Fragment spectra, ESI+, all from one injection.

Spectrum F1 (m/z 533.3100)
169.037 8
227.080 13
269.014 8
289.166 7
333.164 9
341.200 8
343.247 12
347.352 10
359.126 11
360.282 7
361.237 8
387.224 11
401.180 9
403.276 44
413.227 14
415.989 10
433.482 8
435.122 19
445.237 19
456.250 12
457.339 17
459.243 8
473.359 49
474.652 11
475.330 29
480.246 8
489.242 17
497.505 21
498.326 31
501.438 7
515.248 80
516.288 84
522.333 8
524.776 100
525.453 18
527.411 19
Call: Ion formula probably C30H45O8+. This scan alone may not settle the call. Retention 1.6 min.

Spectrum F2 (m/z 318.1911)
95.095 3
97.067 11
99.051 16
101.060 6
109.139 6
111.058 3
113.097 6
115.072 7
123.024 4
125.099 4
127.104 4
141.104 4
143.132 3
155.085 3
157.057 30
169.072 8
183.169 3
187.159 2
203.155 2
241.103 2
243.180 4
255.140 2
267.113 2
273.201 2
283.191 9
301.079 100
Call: Composition C15H28NO6+; not identified further. This scan alone may not settle the call. Some main peaks are unassigned, so the spectrum may be mixed. Retention 1.3 min.

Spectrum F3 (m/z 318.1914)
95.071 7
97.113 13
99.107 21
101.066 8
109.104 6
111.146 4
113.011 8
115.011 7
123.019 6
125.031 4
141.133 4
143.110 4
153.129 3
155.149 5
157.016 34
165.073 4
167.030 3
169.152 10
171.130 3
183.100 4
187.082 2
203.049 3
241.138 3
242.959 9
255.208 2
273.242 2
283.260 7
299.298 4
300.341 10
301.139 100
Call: Composition C15H28NO6+; not identified further. This scan alone may not settle the call. Some main peaks are unassigned, so the spectrum may be mixed. Retention 1.8 min.

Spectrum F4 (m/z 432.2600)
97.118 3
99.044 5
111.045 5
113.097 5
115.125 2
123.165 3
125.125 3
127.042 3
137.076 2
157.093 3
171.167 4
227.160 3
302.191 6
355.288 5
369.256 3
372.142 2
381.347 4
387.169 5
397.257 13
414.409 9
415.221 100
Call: Ion formula probably C21H38NO8+. This scan alone may not settle the call. Retention 1.6 min.

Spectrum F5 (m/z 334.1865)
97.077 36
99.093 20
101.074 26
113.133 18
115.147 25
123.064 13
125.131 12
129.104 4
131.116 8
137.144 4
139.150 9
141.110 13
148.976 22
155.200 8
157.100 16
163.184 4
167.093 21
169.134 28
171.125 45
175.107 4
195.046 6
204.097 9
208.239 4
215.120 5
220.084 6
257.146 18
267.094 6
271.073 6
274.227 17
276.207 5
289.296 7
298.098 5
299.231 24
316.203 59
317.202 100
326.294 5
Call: Fragments with one fitting formula: 169.134 C9H17N2O+, 167.093 C7H11N4O+, 113.133 C8H17+, 97.077 C5H9N2+. No formula scored well. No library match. Retention 1.8 min.

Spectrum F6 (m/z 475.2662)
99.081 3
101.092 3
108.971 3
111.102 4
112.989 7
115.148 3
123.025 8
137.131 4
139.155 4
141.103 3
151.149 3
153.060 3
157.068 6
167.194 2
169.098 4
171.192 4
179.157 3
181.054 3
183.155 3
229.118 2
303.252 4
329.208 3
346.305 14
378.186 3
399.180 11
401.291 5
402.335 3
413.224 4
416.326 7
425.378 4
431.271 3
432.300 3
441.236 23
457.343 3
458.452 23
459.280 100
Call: Ion formula probably C25H40NaO7+. Some main peaks are unassigned, so the spectrum may be mixed. Retention 1.6 min.

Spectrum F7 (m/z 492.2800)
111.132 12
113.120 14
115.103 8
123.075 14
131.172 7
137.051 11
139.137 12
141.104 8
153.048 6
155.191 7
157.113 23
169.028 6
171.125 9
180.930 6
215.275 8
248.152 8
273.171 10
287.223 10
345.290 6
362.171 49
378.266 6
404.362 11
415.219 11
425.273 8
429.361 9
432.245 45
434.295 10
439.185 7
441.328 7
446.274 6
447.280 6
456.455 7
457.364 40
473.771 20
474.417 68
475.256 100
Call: Composition C23H42NO10+; not identified further. This scan alone may not settle the call. Retention 1.2 min.

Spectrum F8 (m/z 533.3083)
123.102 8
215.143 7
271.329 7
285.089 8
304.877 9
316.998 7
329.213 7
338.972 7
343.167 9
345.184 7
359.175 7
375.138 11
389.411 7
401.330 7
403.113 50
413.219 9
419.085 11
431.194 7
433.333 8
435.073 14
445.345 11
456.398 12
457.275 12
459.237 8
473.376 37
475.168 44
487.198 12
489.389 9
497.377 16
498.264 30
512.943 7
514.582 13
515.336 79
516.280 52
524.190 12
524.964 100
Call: Ion formula probably C28H46NaO8+. This scan alone may not settle the call. Retention 2.0 min.

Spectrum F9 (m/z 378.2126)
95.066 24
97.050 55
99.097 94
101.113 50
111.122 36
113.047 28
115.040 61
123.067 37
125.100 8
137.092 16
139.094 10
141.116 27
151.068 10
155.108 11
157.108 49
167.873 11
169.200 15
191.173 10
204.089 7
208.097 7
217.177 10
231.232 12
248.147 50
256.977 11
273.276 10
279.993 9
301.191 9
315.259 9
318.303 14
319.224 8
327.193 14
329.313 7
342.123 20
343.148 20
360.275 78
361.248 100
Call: Ion formula probably C17H32NO8+. This scan alone may not settle the call. Some main peaks are unassigned, so the spectrum may be mixed. Retention 1.5 min.

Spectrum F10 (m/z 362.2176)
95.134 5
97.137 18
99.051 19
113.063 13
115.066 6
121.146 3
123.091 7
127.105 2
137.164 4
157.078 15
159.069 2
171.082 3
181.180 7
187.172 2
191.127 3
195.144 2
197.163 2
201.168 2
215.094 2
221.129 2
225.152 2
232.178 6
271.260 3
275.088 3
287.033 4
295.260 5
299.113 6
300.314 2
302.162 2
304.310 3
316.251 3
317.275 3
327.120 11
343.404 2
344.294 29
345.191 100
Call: Composition C17H32NO7+; not identified further. This scan alone may not settle the call. Retention 2.2 min.

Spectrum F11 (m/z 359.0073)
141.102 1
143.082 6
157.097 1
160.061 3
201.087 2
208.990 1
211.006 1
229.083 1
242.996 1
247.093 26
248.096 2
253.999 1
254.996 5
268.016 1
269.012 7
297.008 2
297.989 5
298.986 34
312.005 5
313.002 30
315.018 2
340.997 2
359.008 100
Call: Losses from the precursor: CH2O2 to 313.002, C2H4O2 to 298.986. Fragments with one fitting formula: 143.082 C6H11N2O2+. No formula scored well. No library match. Retention 2.1 min.

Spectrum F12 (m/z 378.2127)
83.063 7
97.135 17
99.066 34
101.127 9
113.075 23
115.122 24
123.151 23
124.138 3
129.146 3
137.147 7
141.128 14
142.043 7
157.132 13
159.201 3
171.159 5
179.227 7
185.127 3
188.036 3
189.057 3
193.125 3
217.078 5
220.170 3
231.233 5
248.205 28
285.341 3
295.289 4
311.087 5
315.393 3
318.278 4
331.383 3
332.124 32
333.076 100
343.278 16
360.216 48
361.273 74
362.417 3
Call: Fragments with one fitting formula: 141.128 C9H17O+, 115.122 C6H15N2+, 99.066 C3H7N4+. No formula scored well. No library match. Retention 2.2 min.

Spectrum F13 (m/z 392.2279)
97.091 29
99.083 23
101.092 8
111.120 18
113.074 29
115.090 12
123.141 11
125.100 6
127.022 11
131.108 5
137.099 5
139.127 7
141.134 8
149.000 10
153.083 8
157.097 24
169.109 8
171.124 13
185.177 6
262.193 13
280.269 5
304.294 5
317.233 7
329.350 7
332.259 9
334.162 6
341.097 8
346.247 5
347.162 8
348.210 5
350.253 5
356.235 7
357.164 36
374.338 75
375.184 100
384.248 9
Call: Fragments with one fitting formula: 171.124 C7H15N4O+, 169.109 C7H13N4O+, 157.097 C7H13N2O2+. No formula scored well. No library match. Retention 2.1 min.

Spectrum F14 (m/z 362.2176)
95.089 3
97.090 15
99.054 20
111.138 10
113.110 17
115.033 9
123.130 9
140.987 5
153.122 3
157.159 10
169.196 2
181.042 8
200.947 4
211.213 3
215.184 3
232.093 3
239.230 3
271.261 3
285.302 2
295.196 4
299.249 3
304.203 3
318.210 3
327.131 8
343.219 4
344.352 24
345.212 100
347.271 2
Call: Composition C17H32NO7+; not identified further. This scan alone may not settle the call. Retention 1.6 min.

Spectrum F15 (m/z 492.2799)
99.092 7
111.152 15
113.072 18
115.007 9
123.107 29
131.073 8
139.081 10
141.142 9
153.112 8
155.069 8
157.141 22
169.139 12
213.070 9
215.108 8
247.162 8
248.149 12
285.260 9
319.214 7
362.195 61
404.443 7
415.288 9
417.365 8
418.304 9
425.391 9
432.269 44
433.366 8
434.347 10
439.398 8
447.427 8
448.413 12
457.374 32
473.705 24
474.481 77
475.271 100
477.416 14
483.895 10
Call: Composition C23H42NO10+; not identified further. This scan alone may not settle the call. Retention 2.1 min.

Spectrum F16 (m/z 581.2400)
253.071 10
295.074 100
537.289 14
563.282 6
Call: Ion formula probably C33H33N4O6+. Class: Tetrapyrroles and derivatives. This scan alone may not settle the call. Retention 2.4 min.
Fragment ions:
253.071 C12H13O6+

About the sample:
Species: Homo sapiens
MS platform: LTQ Velos ETD
Method: LC-MS/MS lipidomics positive mode
Material: blood plasma
Clinical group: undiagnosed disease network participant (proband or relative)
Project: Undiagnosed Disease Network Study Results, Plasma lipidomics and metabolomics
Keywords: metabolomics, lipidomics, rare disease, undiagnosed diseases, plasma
